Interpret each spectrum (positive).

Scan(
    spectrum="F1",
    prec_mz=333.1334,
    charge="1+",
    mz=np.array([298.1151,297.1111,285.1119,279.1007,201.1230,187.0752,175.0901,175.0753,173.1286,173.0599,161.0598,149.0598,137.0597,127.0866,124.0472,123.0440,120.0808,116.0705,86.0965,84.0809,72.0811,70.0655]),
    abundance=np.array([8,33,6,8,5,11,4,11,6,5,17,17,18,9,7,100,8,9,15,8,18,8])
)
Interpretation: Neutral losses: C6H10O4 to 187.0752. By mass alone: 120.0808 C8H10N+, 116.0705 C5H10NO2+, 86.0965 C5H12N+, 84.0809 C5H10N+, 72.0811 C4H10N+, 70.0655 C4H8N+. Possible markers: 86.0965 (leucine or isoleucine immonium). Formula candidates: C10H27N2O6P2+, score 0.25. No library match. Observed at 2.0 min.

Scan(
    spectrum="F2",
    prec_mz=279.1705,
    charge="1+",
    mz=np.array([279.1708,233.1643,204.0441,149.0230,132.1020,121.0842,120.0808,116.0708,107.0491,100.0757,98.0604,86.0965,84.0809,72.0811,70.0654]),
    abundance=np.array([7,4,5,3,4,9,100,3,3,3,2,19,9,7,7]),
    ion=["precursor","","","","C6H14NO2+","","C8H10N+","","","","","C5H12N+","C5H10N+","C4H10N+","C4H8N+"]
)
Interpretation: Tentatively H-Leu-Phe-OH, CC(C)CC(N)C(=O)NC(Cc1ccccc1)C(=O)O or a related isomer (C15H22N2O3, [M+H]+). Observed at 2.0 min.
Candidates for C15H22N2O3 [M+H]+, with the chance of each: H-Leu-Phe-OH, CC(C)CC(N)C(=O)NC(Cc1ccccc1)C(=O)O (0.22); Phenylalanylisoleucine, CCC(C)C(NC(=O)C(N)Cc1ccccc1)C(=O)O (0.11); H-Ile-Phe, CCC(C)C(N)C(=O)NC(Cc1ccccc1)C(=O)O (0.08); H-Phe-Leu-OH, CC(C)CC(NC(=O)C(N)Cc1ccccc1)C(=O)O (0.03); other (0.56)

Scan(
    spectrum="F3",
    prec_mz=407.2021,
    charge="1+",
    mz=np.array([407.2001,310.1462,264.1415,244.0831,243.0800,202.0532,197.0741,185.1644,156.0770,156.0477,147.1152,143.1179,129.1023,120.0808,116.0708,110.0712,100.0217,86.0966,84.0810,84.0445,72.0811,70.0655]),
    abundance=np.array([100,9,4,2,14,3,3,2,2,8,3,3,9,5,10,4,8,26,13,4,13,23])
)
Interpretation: By mass alone: 120.0808 C8H10N+, 116.0708 C5H10NO2+, 110.0712 C5H8N3+, 86.0966 C5H12N+, 84.0810 C5H10N+, 84.0445 C4H6NO+, 72.0811 C4H10N+, 70.0655 C4H8N+. Possible markers: 120.0808 (phenylalanine immonium), 110.0712 (histidine immonium), 86.0966 (leucine or isoleucine immonium). Formula: undetermined. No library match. Observed at 2.0 min.

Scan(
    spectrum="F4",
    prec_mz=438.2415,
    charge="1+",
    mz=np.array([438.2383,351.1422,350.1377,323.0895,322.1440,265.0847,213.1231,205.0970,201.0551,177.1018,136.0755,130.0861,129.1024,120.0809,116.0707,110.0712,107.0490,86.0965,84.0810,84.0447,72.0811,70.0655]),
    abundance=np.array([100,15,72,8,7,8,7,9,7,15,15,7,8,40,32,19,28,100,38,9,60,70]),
    ion=["precursor","","C21H20NO4+","","C20H20NO3+","","C10H17N2O3+","C11H13N2O2+","C12H9O3+","C10H13N2O+","C8H10NO+","C6H12NO2+","C6H13N2O+","C8H10N+","C5H10NO2+","C5H8N3+","C7H7O+","C5H12N+","C5H10N+","C4H6NO+","C4H10N+","C4H8N+"]
)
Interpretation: Ion formula probably C25H32N3O4+. This scan alone may not settle the call. Observed at 2.3 min.
Candidates for C25H31N3O4 [M+H]+, with the chance of each: Lunarine, O=C1CCC23C=CC(=O)NCCCCNCCCNC(=O)C=Cc4ccc(c2c4)OC3C1 (0.10); Dicoumaroyl Spermidine, O=C(C=Cc1ccc(O)cc1)NCCCCNCCCNC(=O)C=Cc1ccc(O)cc1 (0.08); other (0.82)

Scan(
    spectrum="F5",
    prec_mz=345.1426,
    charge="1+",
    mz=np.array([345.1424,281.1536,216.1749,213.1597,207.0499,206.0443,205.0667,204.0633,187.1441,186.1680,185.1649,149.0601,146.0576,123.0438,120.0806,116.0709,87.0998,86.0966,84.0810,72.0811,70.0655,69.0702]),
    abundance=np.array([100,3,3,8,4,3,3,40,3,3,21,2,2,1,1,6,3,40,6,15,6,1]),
    ion=["precursor","","","","","C10H8NO4+","","","","","","C9H9O2+","","","","C5H10NO2+","","C5H12N+","C5H10N+","C4H10N+","C4H8N+",""]
)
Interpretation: Ion formula probably C18H21N2O5+. Another ion of the same compound would help confirm this. Observed at 2.4 min.

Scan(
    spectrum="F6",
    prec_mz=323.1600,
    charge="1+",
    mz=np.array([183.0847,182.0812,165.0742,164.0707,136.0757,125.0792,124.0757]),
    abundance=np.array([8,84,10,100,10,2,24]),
    ion=["","C9H12NO3+","","C9H10NO2+","C8H10NO+","","C7H10NO+"]
)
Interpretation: Ion formula probably C16H23N2O5+. Observed at 2.4 min.

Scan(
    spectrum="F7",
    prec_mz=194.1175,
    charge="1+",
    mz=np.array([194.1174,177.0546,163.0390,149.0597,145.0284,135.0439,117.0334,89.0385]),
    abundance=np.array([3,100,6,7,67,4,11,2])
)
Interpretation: Ion formula C11H16NO2+; adduct and structure open. This scan alone may not settle the call. Much of the strong signal is not assigned to this ion. Observed at 2.4 min.

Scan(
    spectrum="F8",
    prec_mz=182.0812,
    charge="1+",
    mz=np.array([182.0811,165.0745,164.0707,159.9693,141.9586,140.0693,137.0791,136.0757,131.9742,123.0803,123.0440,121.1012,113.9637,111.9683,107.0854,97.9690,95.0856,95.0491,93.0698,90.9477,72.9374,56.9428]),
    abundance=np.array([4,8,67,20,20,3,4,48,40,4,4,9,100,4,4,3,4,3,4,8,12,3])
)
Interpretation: Ion formula probably C9H12NO3+. Much of the strong signal is not assigned to this ion. Observed at 2.4 min.

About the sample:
Organism or sample type: Mus musculus
Acquired on: Q Exactive
Preparation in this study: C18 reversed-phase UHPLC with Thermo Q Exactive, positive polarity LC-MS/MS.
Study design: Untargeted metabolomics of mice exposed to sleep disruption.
Treatment: sleep disruption (group not specified)
Method: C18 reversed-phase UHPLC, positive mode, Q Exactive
Strain: C57BL/6N
Data set: ONR MouseStudy
Tags: Sleep disruption
